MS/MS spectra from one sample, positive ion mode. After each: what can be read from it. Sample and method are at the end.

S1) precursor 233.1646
233.165	100.0 "C14H21N2O+ (precursor)"
190.159	8.1 "C13H20N+ loss of HNCO"
174.128	21.6 "C12H16N+ loss of C2H5NO"
168.947	20.9
162.128	15.9 "C11H16N+ loss of C3H5NO"
150.936	17.4
148.112	18.2 "C10H14N+ loss of C4H7NO"
Interpretation: Likely formula C14H20N2O ([M+H]+, ion C14H21N2O+). It comes off at 2.6 min.

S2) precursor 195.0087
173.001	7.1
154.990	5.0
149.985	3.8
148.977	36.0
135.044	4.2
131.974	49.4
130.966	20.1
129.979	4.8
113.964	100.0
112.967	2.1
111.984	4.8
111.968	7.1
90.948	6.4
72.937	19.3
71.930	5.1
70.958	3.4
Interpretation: Likely inorganic or metal-containing ion. It comes off at 2.7 min.

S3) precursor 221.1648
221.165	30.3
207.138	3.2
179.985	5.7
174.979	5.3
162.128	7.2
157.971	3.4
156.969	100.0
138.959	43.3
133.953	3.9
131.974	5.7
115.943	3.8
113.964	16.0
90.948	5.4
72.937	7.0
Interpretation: Likely inorganic or metal-containing ion. It comes off at 2.7 min.

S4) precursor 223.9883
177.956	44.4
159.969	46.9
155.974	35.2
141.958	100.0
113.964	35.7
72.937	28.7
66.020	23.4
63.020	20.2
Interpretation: Likely inorganic or metal-containing ion. It comes off at 2.7 min.

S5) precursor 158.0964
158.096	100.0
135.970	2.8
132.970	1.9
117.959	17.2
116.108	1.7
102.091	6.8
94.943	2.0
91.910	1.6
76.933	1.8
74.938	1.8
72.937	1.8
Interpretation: Likely inorganic or metal-containing ion. It comes off at 2.7 min.

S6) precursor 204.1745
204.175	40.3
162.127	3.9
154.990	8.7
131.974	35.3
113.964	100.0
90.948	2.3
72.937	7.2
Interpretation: Tentative composition C14H22N+. This spectrum alone may not be enough to confirm it. Some main peaks are unassigned, so the spectrum may be mixed. It comes off at 2.7 min.

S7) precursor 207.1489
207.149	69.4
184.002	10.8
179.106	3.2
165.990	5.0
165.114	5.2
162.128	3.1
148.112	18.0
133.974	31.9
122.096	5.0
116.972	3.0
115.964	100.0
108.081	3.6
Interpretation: No formula scored well. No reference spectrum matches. It comes off at 2.7 min.

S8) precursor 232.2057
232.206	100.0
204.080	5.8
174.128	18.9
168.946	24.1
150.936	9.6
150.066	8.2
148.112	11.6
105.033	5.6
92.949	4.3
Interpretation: Tentative composition C16H26N+. It comes off at 2.7 min.

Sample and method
Instrument: Q Exactive
Method: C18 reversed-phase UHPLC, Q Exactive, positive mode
Run type: blank
Title: SEED - Rat Cecum
